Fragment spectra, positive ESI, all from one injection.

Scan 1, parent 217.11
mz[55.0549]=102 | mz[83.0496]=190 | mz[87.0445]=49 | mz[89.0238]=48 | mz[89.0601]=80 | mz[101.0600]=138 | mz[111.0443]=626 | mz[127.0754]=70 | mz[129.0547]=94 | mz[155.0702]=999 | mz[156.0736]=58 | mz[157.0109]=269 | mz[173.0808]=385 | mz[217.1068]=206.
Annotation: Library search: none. No confident formula. By mass alone: 83.0496 C5H7O+, 55.0549 C4H7+. Retention 2.1 min.

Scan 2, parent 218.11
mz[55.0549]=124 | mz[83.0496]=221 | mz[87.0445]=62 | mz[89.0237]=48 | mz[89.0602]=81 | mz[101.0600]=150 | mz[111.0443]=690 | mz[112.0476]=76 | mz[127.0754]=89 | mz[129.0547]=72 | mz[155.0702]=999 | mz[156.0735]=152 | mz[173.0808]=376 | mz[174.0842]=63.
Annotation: [M+H]+ of C10H16O5; best candidate, uncertain: Lactone G (AA-DEG), O=C1CCCCC(=O)OCCOCCO1. The selected precursor is its M+1 isotope peak. Confidence 0.57. Retention 2.1 min.

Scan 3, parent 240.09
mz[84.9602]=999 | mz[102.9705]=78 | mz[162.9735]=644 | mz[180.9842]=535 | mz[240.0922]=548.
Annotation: Reads as inorganic or metal-containing ion. Confidence 0.80. Retention 2.1 min.

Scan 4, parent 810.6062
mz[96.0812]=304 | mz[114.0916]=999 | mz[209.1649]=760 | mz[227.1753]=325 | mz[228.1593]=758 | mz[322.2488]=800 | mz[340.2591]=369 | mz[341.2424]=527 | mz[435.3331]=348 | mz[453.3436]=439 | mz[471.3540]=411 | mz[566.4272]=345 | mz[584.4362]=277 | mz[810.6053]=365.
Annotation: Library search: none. No confident formula. By mass alone: 96.0812 C6H10N+. Retention 2.1 min.

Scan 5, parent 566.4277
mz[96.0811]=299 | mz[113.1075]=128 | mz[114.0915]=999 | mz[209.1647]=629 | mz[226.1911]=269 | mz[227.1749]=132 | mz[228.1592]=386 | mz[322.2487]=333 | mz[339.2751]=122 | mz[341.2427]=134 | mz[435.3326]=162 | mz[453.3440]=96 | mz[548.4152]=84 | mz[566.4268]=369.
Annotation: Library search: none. No confident formula. By mass alone: 113.1075 C6H13N2+, 96.0811 C6H10N+. Retention 2.1 min.

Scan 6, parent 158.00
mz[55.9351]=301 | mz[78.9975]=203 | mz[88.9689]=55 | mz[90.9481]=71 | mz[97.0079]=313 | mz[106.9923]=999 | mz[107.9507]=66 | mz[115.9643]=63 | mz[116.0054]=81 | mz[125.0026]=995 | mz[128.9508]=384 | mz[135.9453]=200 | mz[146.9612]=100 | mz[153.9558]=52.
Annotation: Reads as inorganic or metal-containing ion. Confidence 0.80. Retention 2.1 min.

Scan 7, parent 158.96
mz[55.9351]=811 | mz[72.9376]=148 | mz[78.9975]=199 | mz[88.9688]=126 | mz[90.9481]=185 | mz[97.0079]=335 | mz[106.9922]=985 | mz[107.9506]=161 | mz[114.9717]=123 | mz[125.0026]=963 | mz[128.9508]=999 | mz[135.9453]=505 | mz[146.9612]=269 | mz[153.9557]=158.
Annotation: Reads as inorganic or metal-containing ion. Confidence 0.80. Retention 2.2 min.

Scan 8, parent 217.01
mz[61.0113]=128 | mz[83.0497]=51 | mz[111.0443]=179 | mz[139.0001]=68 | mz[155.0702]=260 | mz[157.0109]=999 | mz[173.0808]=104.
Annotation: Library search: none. No confident formula. Retention 2.2 min.

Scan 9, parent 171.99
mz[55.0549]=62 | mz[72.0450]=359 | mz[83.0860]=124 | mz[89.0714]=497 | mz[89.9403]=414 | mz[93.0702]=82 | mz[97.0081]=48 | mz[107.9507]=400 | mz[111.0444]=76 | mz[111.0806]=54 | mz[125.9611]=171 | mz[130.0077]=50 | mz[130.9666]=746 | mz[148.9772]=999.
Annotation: Reads as inorganic or metal-containing ion. Confidence 0.80. Retention 2.2 min.

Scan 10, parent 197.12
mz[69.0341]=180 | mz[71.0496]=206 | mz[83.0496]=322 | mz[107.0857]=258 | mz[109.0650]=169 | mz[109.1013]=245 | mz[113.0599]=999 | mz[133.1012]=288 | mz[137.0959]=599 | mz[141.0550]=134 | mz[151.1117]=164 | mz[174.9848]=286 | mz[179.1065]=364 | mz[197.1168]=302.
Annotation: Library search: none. No confident formula. Retention 2.2 min.

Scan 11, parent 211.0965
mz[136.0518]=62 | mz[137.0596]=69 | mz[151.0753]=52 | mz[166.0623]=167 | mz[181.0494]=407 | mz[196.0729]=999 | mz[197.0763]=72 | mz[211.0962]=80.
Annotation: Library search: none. No confident formula. Retention 2.2 min.

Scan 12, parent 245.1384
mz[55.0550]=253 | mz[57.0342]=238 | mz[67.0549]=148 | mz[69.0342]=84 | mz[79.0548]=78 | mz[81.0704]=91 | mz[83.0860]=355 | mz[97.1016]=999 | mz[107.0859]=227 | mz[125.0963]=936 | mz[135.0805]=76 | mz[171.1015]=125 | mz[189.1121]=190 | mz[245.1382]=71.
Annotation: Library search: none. No confident formula. By mass alone: 107.0859 C8H11+, 97.1016 C7H13+, 83.0860 C6H11+, 81.0704 C6H9+, 79.0548 C6H7+, 69.0342 C4H5O+, 67.0549 C5H7+, 57.0342 C3H5O+, 55.0550 C4H7+. Retention 2.2 min.

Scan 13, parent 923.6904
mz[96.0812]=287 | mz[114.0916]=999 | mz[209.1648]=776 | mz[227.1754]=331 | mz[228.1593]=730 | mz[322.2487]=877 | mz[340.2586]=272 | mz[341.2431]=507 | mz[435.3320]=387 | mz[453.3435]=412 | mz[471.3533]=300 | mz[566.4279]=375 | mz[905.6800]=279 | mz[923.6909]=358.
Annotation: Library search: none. No confident formula. By mass alone: 96.0812 C6H10N+. Retention 2.2 min.

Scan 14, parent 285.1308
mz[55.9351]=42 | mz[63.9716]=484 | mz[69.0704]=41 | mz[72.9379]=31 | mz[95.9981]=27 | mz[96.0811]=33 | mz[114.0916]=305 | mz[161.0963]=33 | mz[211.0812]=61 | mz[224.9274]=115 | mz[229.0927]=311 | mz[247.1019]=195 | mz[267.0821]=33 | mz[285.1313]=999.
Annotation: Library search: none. No confident formula. By mass alone: 96.0811 C6H10N+, 69.0704 C5H9+. Retention 2.2 min.

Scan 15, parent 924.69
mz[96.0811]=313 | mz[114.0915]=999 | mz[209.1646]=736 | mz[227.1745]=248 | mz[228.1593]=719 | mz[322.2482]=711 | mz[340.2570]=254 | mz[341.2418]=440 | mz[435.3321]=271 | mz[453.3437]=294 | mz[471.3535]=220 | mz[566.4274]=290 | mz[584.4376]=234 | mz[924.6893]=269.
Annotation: Likely formula C48H90N8O9 ([M+H]+, ion C48H91N8O9+). The selected precursor is its M+1 isotope peak. Confidence 0.73. Retention 2.2 min.

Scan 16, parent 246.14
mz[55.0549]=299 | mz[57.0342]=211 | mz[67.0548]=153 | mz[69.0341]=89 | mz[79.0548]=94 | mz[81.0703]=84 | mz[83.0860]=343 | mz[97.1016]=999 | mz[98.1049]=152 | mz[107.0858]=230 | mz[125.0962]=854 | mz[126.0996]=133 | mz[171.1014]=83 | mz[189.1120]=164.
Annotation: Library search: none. No confident formula. Retention 2.2 min.

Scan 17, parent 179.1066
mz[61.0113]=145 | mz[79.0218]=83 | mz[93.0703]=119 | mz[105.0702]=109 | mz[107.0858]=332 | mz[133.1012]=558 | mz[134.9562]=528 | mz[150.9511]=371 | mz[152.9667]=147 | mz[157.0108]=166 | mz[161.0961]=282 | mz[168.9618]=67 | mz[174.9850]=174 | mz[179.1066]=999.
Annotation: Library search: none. No confident formula. By mass alone: 133.1012 C10H13+, 107.0858 C8H11+, 105.0702 C8H9+, 93.0703 C7H9+. Retention 2.2 min.

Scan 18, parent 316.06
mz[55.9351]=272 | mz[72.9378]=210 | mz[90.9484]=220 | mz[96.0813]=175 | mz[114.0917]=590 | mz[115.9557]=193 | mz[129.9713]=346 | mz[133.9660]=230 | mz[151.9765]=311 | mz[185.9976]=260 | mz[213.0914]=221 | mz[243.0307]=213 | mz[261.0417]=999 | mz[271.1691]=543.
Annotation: Reads as iron adduct ion (FeC12H20O6+). Confidence 0.86. Retention 2.2 min.

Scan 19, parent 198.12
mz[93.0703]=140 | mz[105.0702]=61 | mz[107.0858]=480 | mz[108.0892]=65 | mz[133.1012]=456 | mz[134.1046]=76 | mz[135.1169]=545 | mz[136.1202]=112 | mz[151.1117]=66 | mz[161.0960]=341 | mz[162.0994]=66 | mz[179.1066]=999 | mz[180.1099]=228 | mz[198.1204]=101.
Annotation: [M+H]+ of C11H16O3, probably Loliolide, CC1(C)CC(O)CC2(C)OC(=O)C=C12. Likely class: Benzofurans. The selected precursor is its M+1 isotope peak. Confidence 0.79. Retention 2.3 min.

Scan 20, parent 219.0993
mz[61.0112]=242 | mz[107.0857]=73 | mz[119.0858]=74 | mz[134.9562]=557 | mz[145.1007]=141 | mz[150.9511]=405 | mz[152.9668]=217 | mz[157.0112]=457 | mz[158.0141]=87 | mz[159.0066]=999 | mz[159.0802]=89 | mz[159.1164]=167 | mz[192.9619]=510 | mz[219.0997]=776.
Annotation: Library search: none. No confident formula. By mass alone: 119.0858 C9H11+, 107.0857 C8H11+. Retention 2.3 min.

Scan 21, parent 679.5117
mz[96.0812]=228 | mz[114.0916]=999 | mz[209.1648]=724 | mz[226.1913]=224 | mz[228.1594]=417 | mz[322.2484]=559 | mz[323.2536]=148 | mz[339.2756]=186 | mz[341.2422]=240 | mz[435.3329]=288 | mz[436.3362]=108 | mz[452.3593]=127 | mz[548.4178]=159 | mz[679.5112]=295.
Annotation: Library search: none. No confident formula. By mass alone: 96.0812 C6H10N+. Retention 2.3 min.

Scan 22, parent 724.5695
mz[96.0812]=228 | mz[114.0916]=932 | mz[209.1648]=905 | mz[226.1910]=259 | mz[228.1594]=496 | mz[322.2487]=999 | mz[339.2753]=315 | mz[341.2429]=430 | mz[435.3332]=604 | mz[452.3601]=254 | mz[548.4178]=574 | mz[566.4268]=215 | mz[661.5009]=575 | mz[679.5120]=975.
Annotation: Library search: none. No confident formula. By mass alone: 96.0812 C6H10N+. Retention 2.3 min.

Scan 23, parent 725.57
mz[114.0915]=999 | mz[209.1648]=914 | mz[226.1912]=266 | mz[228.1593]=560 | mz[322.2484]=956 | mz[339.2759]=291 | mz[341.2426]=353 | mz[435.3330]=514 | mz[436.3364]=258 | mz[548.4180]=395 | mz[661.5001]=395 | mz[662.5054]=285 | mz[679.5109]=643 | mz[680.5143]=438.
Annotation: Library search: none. No confident formula. Retention 2.3 min.

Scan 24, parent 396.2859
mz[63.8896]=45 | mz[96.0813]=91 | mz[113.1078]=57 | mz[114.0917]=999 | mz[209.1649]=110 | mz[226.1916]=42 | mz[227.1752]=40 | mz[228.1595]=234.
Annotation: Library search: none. No confident formula. By mass alone: 113.1078 C6H13N2+, 96.0813 C6H10N+. Retention 2.3 min.

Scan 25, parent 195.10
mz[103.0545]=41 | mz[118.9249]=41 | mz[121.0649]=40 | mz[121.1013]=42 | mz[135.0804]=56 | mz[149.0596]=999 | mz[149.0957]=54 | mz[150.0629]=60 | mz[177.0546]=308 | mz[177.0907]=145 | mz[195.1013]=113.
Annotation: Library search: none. No confident formula. Retention 2.3 min.

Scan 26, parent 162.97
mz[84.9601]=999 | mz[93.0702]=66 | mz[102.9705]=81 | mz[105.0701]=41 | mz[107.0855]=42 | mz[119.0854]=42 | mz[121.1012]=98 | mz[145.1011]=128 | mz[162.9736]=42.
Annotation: Reads as inorganic or metal-containing ion. This scan alone may not settle the call. Confidence 0.78. Retention 2.4 min.

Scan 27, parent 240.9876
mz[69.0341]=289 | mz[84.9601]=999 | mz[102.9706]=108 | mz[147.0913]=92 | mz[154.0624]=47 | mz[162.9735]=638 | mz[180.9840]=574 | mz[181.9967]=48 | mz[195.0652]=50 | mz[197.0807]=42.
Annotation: Reads as inorganic or metal-containing ion. Confidence 0.80. Retention 2.4 min.

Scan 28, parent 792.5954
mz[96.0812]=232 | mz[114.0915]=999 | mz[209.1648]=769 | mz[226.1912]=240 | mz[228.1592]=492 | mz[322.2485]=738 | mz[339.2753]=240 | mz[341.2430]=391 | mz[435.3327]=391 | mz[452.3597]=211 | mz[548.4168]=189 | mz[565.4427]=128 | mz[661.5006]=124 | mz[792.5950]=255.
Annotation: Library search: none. No confident formula. By mass alone: 96.0812 C6H10N+. Retention 2.4 min.

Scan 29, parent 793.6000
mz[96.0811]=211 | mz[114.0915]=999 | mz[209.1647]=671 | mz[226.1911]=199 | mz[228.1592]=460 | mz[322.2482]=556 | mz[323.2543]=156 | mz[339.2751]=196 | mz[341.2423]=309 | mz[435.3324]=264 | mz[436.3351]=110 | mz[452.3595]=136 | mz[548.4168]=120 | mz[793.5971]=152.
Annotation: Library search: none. No confident formula. By mass alone: 96.0811 C6H10N+. Retention 2.4 min.

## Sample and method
Organism: Euphorbiaceae
Acquired on: Q-Exactive Plus
Preparation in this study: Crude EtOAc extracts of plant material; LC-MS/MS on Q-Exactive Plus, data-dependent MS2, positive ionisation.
Method: Q-Exactive Plus, ddMS2, positive mode
Setting: New Caledonia
Material: plant crude extract
Extract: ethyl acetate
Title: New Caledonian Euphorbiaceae part2
MassIVE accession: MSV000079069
